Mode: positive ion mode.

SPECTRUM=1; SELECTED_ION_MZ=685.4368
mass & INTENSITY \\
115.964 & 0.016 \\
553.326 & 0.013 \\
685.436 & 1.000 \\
Tentatively Tris(2,4-di-tert-butylphenyl)phosphate, CC(C)(C)c1ccc(OP(=O)(Oc2ccc(C(C)(C)C)cc2C(C)(C)C)Oc2ccc(C(C)(C)C)cc2C(C)(C)C)c(C(C)(C)C)c1 (C42H63O4P, [M+Na]+). This scan alone may not settle the call. (p = 0.63). tR 686 s.
Possible structures for C42H63O4P [M+Na]+ (probability): Tris(2,4-di-tert-butylphenyl)phosphate, CC(C)(C)c1ccc(OP(=O)(Oc2ccc(C(C)(C)C)cc2C(C)(C)C)Oc2ccc(C(C)(C)C)cc2C(C)(C)C)c(C(C)(C)C)c1 0.63; none of these 0.37

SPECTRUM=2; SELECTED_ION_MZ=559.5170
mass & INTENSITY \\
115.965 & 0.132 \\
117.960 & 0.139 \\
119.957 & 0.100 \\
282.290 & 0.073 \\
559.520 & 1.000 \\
Likely inorganic or metal-containing ion. (p = 0.80). tR 691 s.

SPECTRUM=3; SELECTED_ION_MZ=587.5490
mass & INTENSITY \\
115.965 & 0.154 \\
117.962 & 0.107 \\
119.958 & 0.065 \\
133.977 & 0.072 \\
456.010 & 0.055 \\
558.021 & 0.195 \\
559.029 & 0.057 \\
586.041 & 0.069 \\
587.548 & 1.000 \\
Likely inorganic or metal-containing ion. (p = 0.80). tR 696 s.

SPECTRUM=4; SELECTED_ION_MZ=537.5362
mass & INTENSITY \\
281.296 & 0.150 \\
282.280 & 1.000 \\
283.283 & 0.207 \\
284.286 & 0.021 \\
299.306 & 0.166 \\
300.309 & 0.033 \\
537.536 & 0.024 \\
Tentatively N-[2-(hexadecanoylamino)ethyl]hexadecanamide, CCCCCCCCCCCCCCCC(=O)NCCNC(=O)CCCCCCCCCCCCCCC or a related isomer (C34H68N2O2, [M+H]+). Likely class: Fatty Acyls. (p = 0.68). tR 703 s.
Assigned peaks: m/z 281.296 C18H37N2+; m/z 282.280 C18H36NO+; m/z 299.306 C18H39N2O+; m/z 537.536 C34H69N2O2+ precursor
Possible structures for C34H68N2O2 [M+H]+ (probability): N-[2-(hexadecanoylamino)ethyl]hexadecanamide, CCCCCCCCCCCCCCCC(=O)NCCNC(=O)CCCCCCCCCCCCCCC 0.68; none of these 0.32

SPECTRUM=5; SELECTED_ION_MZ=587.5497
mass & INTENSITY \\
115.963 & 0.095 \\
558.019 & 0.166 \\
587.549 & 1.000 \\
Likely inorganic or metal-containing ion. This scan alone may not settle the call. (p = 0.78). tR 706 s.

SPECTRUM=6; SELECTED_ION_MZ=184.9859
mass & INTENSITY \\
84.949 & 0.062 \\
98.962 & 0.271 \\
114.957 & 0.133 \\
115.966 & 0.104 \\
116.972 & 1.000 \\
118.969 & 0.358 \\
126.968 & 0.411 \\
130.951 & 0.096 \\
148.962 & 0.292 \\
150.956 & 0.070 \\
Likely inorganic or metal-containing ion. (p = 0.80). tR 711 s.

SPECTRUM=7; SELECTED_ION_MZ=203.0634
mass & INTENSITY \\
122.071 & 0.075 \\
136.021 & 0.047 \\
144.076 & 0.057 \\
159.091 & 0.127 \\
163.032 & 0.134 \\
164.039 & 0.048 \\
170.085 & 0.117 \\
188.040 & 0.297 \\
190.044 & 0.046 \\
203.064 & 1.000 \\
Likely formula C11H10N2S ([M+H]+, ion C11H11N2S+). (p = 0.80). tR 729 s.
Assigned peaks: m/z 136.021 C7H6NS+ loss of C4H5N; m/z 159.091 C10H11N2+ loss of CS; m/z 163.032 C8H7N2S+ loss of C3H4; m/z 170.085 C11H10N2+•; m/z 188.040 C10H8N2S+•; m/z 203.064 C11H11N2S+ precursor
Possible structures (probability): 1,6-dimethyl-[1,3]thiazolo[3,2-a]benzimidazole, Cc1ccc2c(c1)nc1scc(C)n12 as [M+H]+ 0.27; 1,4-dimethyl-[1,3]thiazolo[3,2-a]benzimidazol-4-ium, Cc1csc2n1c1ccccc1[n+]2C as [M]+ 0.15; Cc1ccc2nc3scc(C)n3c2c1 as [M+H]+ (in silico) 0.10; none of these 0.48

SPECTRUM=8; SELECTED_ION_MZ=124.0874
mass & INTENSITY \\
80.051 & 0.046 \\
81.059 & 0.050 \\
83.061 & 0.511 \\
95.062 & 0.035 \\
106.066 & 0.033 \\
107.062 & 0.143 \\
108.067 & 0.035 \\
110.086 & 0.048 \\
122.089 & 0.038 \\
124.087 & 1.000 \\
The ion is C6H10N3+. This scan alone may not settle the call. (p = 0.90). tR 732 s.
Assigned peaks: m/z 83.061 C4H7N2+ loss of C2H3N; m/z 124.087 C6H10N3+ precursor

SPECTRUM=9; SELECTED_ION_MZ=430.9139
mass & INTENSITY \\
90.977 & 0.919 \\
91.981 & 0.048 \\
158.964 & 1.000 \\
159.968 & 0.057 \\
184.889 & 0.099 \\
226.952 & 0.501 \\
Reads as salt cluster ion (C6H6O12Na7+). (p = 0.84). tR 733 s.

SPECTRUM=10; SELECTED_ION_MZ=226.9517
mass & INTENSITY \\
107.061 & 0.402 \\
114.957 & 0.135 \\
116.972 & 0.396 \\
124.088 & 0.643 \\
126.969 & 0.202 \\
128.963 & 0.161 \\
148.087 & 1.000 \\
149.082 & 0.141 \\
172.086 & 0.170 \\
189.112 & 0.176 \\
Likely inorganic or metal-containing ion. This scan alone may not settle the call. (p = 0.78). tR 734 s.

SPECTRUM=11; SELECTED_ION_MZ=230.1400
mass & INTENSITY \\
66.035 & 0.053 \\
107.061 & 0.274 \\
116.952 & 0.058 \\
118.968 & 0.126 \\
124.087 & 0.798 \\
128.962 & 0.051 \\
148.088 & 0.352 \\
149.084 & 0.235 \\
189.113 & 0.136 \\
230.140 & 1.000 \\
Tentative composition C12H16N5+. This scan alone may not settle the call. (p = 0.88). tR 735 s.
Assigned peaks: m/z 107.061 C6H7N2+; m/z 124.087 C6H10N3+; m/z 148.088 C8H10N3+ loss of C4H6N2; m/z 230.140 C12H16N5+ precursor

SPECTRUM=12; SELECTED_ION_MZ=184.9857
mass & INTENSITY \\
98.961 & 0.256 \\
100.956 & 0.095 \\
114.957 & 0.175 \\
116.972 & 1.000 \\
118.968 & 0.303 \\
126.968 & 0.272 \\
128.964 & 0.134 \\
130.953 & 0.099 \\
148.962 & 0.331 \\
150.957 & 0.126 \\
Likely inorganic or metal-containing ion. (p = 0.80). tR 736 s.

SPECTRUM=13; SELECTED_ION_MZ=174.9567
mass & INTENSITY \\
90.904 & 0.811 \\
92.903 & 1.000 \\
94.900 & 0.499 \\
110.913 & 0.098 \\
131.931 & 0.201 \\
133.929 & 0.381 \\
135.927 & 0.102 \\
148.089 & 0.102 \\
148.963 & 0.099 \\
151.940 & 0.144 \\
Likely inorganic or metal-containing ion. (p = 0.80). tR 739 s.

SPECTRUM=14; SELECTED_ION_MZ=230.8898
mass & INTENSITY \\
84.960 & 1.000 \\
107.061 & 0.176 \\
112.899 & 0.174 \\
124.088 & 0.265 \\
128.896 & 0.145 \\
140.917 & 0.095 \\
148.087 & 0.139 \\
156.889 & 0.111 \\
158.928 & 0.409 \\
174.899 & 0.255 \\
Likely inorganic or metal-containing ion. (p = 0.80). tR 744 s.

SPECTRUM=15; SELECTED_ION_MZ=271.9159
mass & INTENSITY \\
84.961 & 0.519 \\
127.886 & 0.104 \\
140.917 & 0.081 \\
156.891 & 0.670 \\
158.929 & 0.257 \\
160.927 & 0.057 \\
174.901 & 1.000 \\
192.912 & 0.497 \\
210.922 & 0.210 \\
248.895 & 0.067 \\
Likely inorganic or metal-containing ion. (p = 0.80). tR 745 s.

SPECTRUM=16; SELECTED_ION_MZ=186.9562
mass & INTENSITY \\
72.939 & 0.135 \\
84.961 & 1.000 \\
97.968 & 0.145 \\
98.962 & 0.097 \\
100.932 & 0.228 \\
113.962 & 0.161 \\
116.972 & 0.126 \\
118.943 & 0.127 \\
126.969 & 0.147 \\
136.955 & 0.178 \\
Likely inorganic or metal-containing ion. (p = 0.80). tR 748 s.

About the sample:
Sample origin: Acinonyx jubatus
MS platform: maXis
Sample metadata: health: healthy; method: C18 positive ESI maXis; treatment: original diet (Special Beef); material: feces
Project: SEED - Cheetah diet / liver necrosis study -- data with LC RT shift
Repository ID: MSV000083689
